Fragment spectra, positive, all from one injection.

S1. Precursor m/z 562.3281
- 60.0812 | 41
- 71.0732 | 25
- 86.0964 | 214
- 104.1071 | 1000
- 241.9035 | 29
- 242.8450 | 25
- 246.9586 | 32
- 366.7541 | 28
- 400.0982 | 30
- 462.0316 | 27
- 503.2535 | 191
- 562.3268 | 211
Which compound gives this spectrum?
Tentatively the lipid LPC 18:0 (C26H54NO7P, [M+K]+). This ion alone may not settle the call. (p = 0.53). RT = 8.3 min.
Peak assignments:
- 60.0812 C3H10N+
- 86.0964 C5H12N+
- 104.1071 C5H14NO+
- 503.2535 C23H45KO7P+
- 562.3268 C26H54KNO7P+ precursor

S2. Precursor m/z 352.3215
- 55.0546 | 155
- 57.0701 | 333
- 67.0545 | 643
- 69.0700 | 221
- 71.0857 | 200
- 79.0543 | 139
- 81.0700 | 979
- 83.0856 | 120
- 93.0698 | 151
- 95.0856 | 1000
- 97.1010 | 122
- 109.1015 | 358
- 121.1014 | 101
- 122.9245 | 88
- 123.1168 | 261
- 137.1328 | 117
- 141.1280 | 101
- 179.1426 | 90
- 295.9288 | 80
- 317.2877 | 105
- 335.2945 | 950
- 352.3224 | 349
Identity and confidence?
Likely formula C22H38O2 ([M+NH4]+, ion C22H42NO2+). Likely class: Fatty Acyls. (p = 0.90). RT = 8.4 min.
Peak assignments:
- 55.0546 C4H7+
- 57.0701 C4H9+
- 67.0545 C5H7+
- 69.0700 C5H9+
- 71.0857 C5H11+
- 79.0543 C6H7+
- 81.0700 C6H9+
- 83.0856 C6H11+
- 93.0698 C7H9+
- 95.0856 C7H11+
- 97.1010 C7H13+
- 109.1015 C8H13+
- 121.1014 C9H13+
- 123.1168 C9H15+
- 137.1328 C10H17+
- 141.1280 C9H17O+
- 179.1426 C12H19O+
- 317.2877 C22H37O+
- 335.2945 C22H39O2+
- 352.3224 C22H42NO2+ precursor

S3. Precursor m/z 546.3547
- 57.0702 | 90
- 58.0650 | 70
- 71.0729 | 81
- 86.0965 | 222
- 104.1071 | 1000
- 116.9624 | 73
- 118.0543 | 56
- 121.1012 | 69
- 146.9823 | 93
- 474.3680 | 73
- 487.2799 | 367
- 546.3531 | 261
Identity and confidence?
Likely formula C26H54NO7P ([M+Na]+, ion C26H54NNaO7P+). Likely class: Glycerophospholipids. A better scan would help confirm this. (p = 0.80). RT = 8.3 min.
Peak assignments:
- 57.0702 C4H9+
- 58.0650 C3H8N+
- 86.0965 C5H12N+
- 104.1071 C5H14NO+
- 121.1012 C9H13+
- 146.9823 C2H5NaO4P+
- 487.2799 C23H45NaO7P+
- 546.3531 C26H54NNaO7P+ precursor

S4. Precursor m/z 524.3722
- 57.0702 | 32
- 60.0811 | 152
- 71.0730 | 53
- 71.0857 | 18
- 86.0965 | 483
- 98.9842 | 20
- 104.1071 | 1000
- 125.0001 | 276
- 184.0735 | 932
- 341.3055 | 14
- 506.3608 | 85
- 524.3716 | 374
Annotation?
Ion formula probably C26H55NO7P+. Likely class: Glycerophospholipids. A better scan would help confirm this. (p = 0.88). RT = 8.3 min.
Peak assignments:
- 60.0811 C3H10N+
- 86.0965 C5H12N+
- 104.1071 C5H14NO+
- 125.0001 C2H6O4P+
- 184.0735 C5H15NO4P+
- 506.3608 C26H53NO6P+
- 524.3716 C26H55NO7P+ precursor

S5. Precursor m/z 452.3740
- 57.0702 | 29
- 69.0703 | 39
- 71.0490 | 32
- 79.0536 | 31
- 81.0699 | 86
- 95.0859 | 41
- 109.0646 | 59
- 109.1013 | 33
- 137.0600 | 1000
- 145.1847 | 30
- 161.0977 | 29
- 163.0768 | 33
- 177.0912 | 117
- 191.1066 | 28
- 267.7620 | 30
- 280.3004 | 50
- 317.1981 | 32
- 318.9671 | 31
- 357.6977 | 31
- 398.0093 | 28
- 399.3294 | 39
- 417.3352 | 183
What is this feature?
Ion formula probably C27H50NO4+. (p = 0.71). RT = 8.2 min.
Peak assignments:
- 81.0699 C6H9+
- 95.0859 C7H11+
- 109.0646 C7H9O+
- 137.0600 C8H9O2+
- 177.0912 C11H13O2+
- 280.3004 C19H38N+
- 417.3352 C27H45O3+

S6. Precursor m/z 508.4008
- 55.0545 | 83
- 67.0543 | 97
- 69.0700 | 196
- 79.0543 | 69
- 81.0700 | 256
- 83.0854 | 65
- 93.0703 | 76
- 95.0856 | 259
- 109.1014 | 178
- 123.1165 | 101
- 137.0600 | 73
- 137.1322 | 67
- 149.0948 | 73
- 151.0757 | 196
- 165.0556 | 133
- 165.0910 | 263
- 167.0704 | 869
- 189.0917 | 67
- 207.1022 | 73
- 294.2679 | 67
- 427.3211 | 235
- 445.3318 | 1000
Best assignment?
Likely formula C30H50O5 ([M+NH4]+, ion C30H54NO5+). A better scan would help confirm this. (p = 0.77). RT = 8.2 min.
Peak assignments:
- 55.0545 C4H7+
- 67.0543 C5H7+
- 69.0700 C5H9+
- 79.0543 C6H7+
- 81.0700 C6H9+
- 83.0854 C6H11+
- 93.0703 C7H9+
- 95.0856 C7H11+
- 109.1014 C8H13+
- 123.1165 C9H15+
- 137.0600 C8H9O2+
- 137.1322 C10H17+
- 149.0948 C10H13O+
- 151.0757 C9H11O2+
- 165.0556 C9H9O3+
- 165.0910 C10H13O2+
- 167.0704 C9H11O3+
- 189.0917 C12H13O2+
- 207.1022 C12H15O3+
- 427.3211 C28H43O3+
- 445.3318 C28H45O4+

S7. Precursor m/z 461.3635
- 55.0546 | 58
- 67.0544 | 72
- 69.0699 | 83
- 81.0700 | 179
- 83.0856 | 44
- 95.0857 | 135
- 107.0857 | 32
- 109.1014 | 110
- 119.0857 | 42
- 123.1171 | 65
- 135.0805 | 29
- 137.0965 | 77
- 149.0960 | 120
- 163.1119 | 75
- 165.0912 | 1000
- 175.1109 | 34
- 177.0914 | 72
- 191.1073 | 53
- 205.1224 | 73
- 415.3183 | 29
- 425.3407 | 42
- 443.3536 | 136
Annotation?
[M+H]+ of C29H48O4; a weak lead is 13'-carboxy-alpha-tocopherol, Cc1c(C)c2c(c(C)c1O)CCC(C)(CCCC(C)CCCC(C)CCCC(C)C(=O)O)O2 or something close to it. Likely class: Prenol lipids. (p = 0.51). RT = 8.1 min.
Peak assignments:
- 55.0546 C4H7+
- 67.0544 C5H7+
- 69.0699 C5H9+
- 81.0700 C6H9+
- 83.0856 C6H11+
- 95.0857 C7H11+
- 109.1014 C8H13+
- 119.0857 C9H11+
- 123.1171 C9H15+
- 137.0965 C9H13O+
- 149.0960 C10H13O+
- 163.1119 C11H15O+
- 165.0912 C10H13O2+
- 177.0914 C11H13O2+
- 191.1073 C12H15O2+
- 205.1224 C13H17O2+
- 425.3407 C29H45O2+
- 443.3536 C29H47O3+
Chance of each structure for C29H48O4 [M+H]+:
- 13'-carboxy-alpha-tocopherol, Cc1c(C)c2c(c(C)c1O)CCC(C)(CCCC(C)CCCC(C)CCCC(C)C(=O)O)O2: 0.33
- something else: 0.67

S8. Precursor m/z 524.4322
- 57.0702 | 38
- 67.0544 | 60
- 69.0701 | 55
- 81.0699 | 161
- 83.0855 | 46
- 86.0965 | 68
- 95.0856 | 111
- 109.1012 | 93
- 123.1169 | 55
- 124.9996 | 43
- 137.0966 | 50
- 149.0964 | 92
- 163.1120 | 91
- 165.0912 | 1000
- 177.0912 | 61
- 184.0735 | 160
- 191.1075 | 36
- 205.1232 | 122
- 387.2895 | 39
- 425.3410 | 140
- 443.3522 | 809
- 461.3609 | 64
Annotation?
Likely formula C31H54O5 ([M+NH4]+, ion C31H58NO5+). Likely class: Prenol lipids. (p = 0.88). RT = 8.1 min.
Peak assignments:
- 67.0544 C5H7+
- 69.0701 C5H9+
- 81.0699 C6H9+
- 83.0855 C6H11+
- 95.0856 C7H11+
- 109.1012 C8H13+
- 123.1169 C9H15+
- 137.0966 C9H13O+
- 149.0964 C10H13O+
- 163.1120 C11H15O+
- 165.0912 C10H13O2+
- 177.0912 C11H13O2+
- 205.1232 C13H17O2+
- 425.3410 C29H45O2+
- 443.3522 C29H47O3+
- 461.3609 C29H49O4+

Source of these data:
Organism or sample type: Mus musculus
Instrument: Q Exactive
Title: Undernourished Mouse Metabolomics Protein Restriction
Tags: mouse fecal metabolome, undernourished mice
